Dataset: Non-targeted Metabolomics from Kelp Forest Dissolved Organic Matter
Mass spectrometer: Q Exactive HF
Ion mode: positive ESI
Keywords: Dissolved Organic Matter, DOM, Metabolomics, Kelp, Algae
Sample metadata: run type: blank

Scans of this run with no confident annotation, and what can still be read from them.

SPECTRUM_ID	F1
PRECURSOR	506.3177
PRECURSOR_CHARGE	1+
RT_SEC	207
68.0804	6
73.0291	7 <C3H5O2+>
87.0446	100 <C4H7O2+>
89.0604	31 <C4H9O2+>
111.8576	6
113.0601	10 <C6H9O2+>
122.0723	6
133.0863	11 <C6H13O3+>
218.1949	14
218.2189	11
Result: Ion formula probably C21H48NO12+.
Candidates for C21H44O12 [M+NH4]+, with the chance of each: 10% OCCOCCOCC(COCCOCCO)(COCCOCCO)COCCOCCO; 5% COC(O)COCCOCCOCCOCCOCCOCCOCCOCCOCCO; 85% not listed

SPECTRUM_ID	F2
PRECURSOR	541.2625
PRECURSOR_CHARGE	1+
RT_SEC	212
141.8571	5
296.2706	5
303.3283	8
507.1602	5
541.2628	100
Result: Ion formula probably C22H46KO12+. This ion alone may not settle the call.

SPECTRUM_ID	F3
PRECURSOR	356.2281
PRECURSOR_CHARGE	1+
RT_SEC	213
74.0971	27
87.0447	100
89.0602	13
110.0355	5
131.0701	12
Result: Candidate ion formulas, none certain: C15H34NO8+, score 0.78. If C15H34NO8+: fragments: 131.0701 C6H11O3+, 89.0602 C4H9O2+, 87.0447 C4H7O2+. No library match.
